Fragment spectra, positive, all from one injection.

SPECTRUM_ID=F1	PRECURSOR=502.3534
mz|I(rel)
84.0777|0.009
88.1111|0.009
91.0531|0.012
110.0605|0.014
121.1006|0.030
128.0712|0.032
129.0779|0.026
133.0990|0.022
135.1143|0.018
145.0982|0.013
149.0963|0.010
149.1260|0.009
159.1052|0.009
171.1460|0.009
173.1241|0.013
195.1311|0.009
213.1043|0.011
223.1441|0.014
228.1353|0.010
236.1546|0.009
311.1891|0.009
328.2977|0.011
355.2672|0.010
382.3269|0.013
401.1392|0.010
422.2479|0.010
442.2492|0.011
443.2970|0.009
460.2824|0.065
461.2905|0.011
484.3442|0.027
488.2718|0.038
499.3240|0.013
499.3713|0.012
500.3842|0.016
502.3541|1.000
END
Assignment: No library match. No formula scored well. Losses from the precursor: H2O to 484.3442. Fragments with one fitting formula: 149.0963 C10H13O+, 128.0712 C6H10NO2+, 121.1006 C9H13+, 110.0605 C6H8NO+, 88.1111 C5H14N+. tR 4.9 min.

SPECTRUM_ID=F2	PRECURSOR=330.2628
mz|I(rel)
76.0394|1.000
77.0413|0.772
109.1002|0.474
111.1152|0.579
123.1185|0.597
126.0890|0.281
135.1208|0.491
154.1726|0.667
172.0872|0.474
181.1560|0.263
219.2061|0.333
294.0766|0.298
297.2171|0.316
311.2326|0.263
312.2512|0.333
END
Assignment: Ion C18H36NO4+, likely [M+H]+ of C18H35NO4; structure open. tR 4.9 min.

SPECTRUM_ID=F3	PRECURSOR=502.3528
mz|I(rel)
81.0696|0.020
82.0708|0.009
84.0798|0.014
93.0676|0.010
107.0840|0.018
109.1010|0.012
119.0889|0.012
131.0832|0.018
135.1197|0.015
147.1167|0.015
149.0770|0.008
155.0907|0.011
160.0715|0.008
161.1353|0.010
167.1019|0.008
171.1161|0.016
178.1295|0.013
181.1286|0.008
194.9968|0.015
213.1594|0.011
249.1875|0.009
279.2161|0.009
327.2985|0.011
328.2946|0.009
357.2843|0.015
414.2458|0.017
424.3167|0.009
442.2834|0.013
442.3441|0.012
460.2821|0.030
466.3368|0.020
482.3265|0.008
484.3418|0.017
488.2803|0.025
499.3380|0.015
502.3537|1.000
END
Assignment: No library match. No formula scored well. Losses from the precursor: H2O to 484.3418. Fragments with one fitting formula: 171.1161 C13H15+, 147.1167 C11H15+, 109.1010 C8H13+, 84.0798 C5H10N+, 81.0696 C6H9+. Often a marker: 84.0798 (lysine or pipecolate immonium); isomers are possible. tR 5.0 min.

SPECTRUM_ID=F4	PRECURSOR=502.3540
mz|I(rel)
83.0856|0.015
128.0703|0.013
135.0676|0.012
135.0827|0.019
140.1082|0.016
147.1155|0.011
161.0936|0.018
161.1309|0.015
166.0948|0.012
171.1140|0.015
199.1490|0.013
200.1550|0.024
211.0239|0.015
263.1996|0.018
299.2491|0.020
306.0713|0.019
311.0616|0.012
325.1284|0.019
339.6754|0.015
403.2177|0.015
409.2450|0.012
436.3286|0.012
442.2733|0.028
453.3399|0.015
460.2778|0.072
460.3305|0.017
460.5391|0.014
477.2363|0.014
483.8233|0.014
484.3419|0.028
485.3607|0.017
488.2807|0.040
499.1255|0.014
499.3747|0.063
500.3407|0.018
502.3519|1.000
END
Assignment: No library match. No formula scored well. Losses from the precursor: H2O to 484.3419. Fragments with one fitting formula: 83.0856 C6H11+. tR 5.0 min.

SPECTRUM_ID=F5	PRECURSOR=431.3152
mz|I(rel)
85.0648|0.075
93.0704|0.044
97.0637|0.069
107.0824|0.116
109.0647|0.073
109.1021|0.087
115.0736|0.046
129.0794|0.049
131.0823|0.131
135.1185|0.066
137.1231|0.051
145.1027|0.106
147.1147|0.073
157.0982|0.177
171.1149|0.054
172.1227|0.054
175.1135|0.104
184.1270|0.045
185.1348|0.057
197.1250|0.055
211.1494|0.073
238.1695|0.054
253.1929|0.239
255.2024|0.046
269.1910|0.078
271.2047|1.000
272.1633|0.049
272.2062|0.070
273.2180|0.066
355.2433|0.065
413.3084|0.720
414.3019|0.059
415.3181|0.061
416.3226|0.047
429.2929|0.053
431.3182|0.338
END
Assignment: Composition C27H43O4+; not identified further. This scan alone may not settle the call. tR 5.0 min.

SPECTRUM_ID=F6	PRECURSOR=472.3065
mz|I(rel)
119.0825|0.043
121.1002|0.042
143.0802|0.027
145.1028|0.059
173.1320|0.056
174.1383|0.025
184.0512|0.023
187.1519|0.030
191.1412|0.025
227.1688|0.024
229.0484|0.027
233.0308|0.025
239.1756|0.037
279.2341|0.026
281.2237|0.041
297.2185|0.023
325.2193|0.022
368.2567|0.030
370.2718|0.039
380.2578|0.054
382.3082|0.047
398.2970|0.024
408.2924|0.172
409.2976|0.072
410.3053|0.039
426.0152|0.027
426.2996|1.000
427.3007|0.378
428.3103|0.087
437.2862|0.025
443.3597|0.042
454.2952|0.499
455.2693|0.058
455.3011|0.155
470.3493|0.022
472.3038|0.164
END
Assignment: Ion C28H42NO5+, likely [M+H]+ of C28H41NO5; structure open. Estimated probability 0.82. tR 5.0 min.
Fragment ions: 472.3038 C28H42NO5+ precursor | 454.2952 C28H40NO4+ | 426.2996 C27H40NO3+ | 382.3082 C26H40NO+ | 380.2578 C25H34NO2+ | 173.1320 C13H17+ | 121.1002 C9H13+

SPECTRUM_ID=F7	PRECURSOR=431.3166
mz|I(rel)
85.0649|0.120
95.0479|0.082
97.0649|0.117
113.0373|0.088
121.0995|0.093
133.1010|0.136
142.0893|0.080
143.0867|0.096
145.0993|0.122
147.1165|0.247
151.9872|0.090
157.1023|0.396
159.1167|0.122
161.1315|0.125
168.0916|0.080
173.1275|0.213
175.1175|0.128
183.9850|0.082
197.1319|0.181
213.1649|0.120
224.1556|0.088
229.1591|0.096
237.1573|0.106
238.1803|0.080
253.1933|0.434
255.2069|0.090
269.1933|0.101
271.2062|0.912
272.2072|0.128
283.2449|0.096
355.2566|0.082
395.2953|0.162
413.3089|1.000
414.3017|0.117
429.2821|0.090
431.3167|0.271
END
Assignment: Composition C27H43O4+; not identified further. Estimated probability 0.91. tR 5.0 min.
Fragment ions: 431.3167 C27H43O4+ precursor | 395.2953 C27H39O2+ | 271.2062 C19H27O+ | 253.1933 C19H25+ | 229.1591 C16H21O+ | 197.1319 C15H17+ | 161.1315 C12H17+ | 159.1167 C12H15+ | 147.1165 C11H15+ | 133.1010 C10H13+ | 113.0373 C9H5+ | 97.0649 C6H9O+ | 95.0479 C6H7O+ | 85.0649 C5H9O+

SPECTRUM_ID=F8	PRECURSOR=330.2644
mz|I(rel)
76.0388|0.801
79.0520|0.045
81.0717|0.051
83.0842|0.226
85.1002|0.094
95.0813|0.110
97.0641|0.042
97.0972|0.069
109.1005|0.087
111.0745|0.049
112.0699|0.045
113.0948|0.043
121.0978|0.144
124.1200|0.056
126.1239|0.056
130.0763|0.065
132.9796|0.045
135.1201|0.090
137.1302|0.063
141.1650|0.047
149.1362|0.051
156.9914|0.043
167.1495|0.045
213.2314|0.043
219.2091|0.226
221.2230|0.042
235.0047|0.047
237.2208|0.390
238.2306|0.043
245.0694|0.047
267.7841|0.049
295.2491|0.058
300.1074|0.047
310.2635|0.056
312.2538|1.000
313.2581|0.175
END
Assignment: [M+H]+ of C18H35NO4; probably 3-hydroxyhexadecanoyl glycine, CCCCCCCCCCCCCC(O)CC(=O)NCC(=O)O or a near isomer. Estimated probability 0.78. tR 5.0 min.
Fragment ions: 312.2538 C18H34NO3+ | 237.2208 C16H29O+ | 219.2091 C16H27+ | 109.1005 C8H13+ | 97.0641 C6H9O+ | 85.1002 C6H13+ | 76.0388 C2H6NO2+
Ranked candidates for C18H35NO4 [M+H]+: 3-hydroxyhexadecanoyl glycine, CCCCCCCCCCCCCC(O)CC(=O)NCC(=O)O (0.78) | not listed (0.22)

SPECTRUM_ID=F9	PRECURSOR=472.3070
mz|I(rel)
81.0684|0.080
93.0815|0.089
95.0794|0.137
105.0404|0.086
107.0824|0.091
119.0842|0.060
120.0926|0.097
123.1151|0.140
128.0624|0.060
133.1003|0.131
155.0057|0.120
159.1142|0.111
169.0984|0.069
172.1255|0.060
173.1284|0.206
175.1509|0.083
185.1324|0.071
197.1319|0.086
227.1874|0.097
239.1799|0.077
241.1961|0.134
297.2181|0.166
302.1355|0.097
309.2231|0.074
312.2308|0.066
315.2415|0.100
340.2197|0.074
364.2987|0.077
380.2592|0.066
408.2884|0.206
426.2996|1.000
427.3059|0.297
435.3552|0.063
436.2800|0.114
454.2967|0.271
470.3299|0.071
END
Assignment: Best ion formula, uncertain: C28H42NO5+. This scan alone may not settle the call. Estimated probability 0.89. tR 5.0 min.
Fragment ions: 454.2967 C28H40NO4+ | 426.2996 C27H40NO3+ | 408.2884 C27H38NO2+ | 380.2592 C25H34NO2+ | 364.2987 C26H38N+ | 312.2308 C21H30NO+ | 241.1961 C18H25+ | 239.1799 C18H23+ | 197.1319 C15H17+ | 185.1324 C14H17+ | 133.1003 C10H13+

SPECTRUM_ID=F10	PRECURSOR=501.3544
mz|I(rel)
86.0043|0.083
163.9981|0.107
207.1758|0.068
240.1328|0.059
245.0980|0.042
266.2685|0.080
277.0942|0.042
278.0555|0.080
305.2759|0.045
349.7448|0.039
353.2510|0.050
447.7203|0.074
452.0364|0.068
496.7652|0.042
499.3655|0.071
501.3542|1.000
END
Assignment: Best ion formula, uncertain: C29H50NaO5+. This ion alone may not settle the call. tR 5.0 min.

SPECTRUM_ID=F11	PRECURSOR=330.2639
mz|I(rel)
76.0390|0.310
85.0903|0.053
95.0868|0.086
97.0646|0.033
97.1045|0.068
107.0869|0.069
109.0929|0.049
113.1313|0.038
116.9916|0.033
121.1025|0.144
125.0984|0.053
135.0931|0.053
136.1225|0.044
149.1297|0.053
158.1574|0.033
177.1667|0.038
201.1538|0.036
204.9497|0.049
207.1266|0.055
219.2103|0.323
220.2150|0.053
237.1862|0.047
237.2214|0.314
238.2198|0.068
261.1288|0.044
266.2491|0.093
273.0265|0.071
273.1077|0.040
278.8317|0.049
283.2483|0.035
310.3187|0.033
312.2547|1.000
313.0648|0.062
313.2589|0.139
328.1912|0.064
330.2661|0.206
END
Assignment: Composition C18H36NO4+; not identified further. This scan alone may not settle the call. Estimated probability 0.98. tR 5.0 min.
Fragment ions: 330.2661 C18H36NO4+ precursor | 312.2547 C18H34NO3+ | 237.2214 C16H29O+ | 219.2103 C16H27+ | 76.0390 C2H6NO2+
Ranked candidates for C18H35NO4 [M+H]+: 3-hydroxyhexadecanoyl glycine, CCCCCCCCCCCCCC(O)CC(=O)NCC(=O)O (0.28) | not listed (0.72)

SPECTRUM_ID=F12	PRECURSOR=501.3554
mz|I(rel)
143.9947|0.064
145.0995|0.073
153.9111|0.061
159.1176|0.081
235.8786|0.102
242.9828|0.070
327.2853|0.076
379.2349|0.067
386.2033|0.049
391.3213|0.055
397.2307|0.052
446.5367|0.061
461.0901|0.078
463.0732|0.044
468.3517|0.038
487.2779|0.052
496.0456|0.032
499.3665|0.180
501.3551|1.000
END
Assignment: Best ion formula, uncertain: C29H50NaO5+. This ion alone may not settle the call. tR 5.1 min.

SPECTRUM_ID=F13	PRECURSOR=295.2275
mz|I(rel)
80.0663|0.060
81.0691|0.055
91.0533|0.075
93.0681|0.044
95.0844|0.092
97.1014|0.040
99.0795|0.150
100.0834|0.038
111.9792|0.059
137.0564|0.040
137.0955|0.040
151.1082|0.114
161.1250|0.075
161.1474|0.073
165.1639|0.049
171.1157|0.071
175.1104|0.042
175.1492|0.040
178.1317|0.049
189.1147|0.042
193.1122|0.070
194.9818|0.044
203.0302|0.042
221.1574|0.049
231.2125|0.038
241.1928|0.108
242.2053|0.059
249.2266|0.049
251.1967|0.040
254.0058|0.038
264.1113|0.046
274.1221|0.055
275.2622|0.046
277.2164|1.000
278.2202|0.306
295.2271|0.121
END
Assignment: Composition C18H31O3+; not identified further. Estimated probability 1.00. tR 5.1 min.
Fragment ions: 295.2271 C18H31O3+ precursor | 277.2164 C18H29O2+ | 165.1639 C12H21+ | 137.0955 C9H13O+ | 99.0795 C6H11O+ | 97.1014 C7H13+ | 95.0844 C7H11+ | 91.0533 C7H7+ | 81.0691 C6H9+

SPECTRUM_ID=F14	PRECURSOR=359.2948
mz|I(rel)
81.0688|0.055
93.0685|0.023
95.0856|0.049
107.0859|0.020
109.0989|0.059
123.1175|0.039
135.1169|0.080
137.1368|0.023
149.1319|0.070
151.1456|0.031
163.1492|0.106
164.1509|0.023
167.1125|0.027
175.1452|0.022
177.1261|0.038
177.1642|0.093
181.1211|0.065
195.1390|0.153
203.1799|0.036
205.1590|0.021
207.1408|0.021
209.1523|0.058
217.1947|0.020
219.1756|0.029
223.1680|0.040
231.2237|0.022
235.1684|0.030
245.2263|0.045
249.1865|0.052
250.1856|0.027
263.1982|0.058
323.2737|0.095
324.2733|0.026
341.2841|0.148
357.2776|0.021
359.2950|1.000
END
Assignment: Tentatively Lithocholic acid, CC(CCC(=O)O)C1CCC2C3CCC4CC(O)CCC4(C)C3CCC12C (C24H40O3, [M+H-H2O]+). Estimated probability 0.51. tR 5.1 min.
Fragment ions: 359.2950 C24H39O2+ precursor | 341.2841 C24H37O+ | 323.2737 C24H35+ | 245.2263 C18H29+ | 235.1684 C15H23O2+ | 223.1680 C14H23O2+ | 217.1947 C16H25+ | 209.1523 C13H21O2+ | 205.1590 C14H21O+ | 203.1799 C15H23+ | 181.1211 C11H17O2+ | 177.1642 C13H21+ | 177.1261 C12H17O+ | 149.1319 C11H17+ | 135.1169 C10H15+ | 123.1175 C9H15+ | 107.0859 C8H11+ | 95.0856 C7H11+ | 81.0688 C6H9+
Ranked candidates for C24H40O3 [M+H-H2O]+: Lithocholic acid, CC(CCC(=O)O)C1CCC2C3CCC4CC(O)CCC4(C)C3CCC12C (0.51) | CC(CCC(=O)O)C1CCC2C3CCC4(O)CCCCC4(C)C3CCC12C (0.04) | CC(CCC(=O)O)C1CCC2C3CCC4CCCC(O)C4(C)C3CCC12C (0.04) | not listed (0.41)

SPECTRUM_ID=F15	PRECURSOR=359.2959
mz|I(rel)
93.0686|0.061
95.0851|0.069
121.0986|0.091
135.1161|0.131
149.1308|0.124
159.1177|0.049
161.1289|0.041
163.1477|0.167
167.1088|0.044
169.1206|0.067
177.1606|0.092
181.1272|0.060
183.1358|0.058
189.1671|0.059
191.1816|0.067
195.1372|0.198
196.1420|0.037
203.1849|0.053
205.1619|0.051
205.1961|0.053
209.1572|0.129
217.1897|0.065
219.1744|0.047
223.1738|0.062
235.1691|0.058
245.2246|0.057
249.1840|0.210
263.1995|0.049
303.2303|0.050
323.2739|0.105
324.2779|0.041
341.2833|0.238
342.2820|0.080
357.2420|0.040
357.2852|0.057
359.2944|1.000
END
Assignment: Tentatively Lithocholic acid, CC(CCC(=O)O)C1CCC2C3CCC4CC(O)CCC4(C)C3CCC12C (C24H40O3, [M+H-H2O]+). Estimated probability 0.51. tR 5.1 min.
Fragment ions: 359.2944 C24H39O2+ precursor | 341.2833 C24H37O+ | 323.2739 C24H35+ | 303.2303 C20H31O2+ | 263.1995 C17H27O2+ | 249.1840 C16H25O2+ | 245.2246 C18H29+ | 235.1691 C15H23O2+ | 219.1744 C15H23O+ | 195.1372 C12H19O2+ | 163.1477 C12H19+ | 135.1161 C10H15+ | 95.0851 C7H11+ | 93.0686 C7H9+
Ranked candidates for C24H40O3 [M+H-H2O]+: Lithocholic acid, CC(CCC(=O)O)C1CCC2C3CCC4CC(O)CCC4(C)C3CCC12C (0.51) | CC(CCC(=O)O)C1CCC2C3CCC4(O)CCCCC4(C)C3CCC12C (0.04) | CC(CCC(=O)O)C1CCC2C3CCC4CCCC(O)C4(C)C3CCC12C (0.04) | not listed (0.41)

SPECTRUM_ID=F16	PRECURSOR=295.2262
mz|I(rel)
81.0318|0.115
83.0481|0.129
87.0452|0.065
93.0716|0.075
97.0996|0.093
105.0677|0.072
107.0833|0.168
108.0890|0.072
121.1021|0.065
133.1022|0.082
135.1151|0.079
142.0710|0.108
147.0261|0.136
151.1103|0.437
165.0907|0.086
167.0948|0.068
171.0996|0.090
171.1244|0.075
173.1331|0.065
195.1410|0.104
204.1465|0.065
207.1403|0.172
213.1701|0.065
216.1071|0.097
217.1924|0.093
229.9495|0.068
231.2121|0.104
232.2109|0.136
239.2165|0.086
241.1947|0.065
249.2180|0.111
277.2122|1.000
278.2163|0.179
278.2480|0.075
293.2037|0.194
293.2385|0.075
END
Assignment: Composition C18H31O3+; not identified further. This scan alone may not settle the call. tR 5.1 min.

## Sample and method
Organism or sample type: Homo sapiens
MS platform: maXis
Sample: extract: methanol-water (1:1); material: feces; method: reverse phase C18, ESI positive, maXis II; clinical group: healthy
Data set: twin study
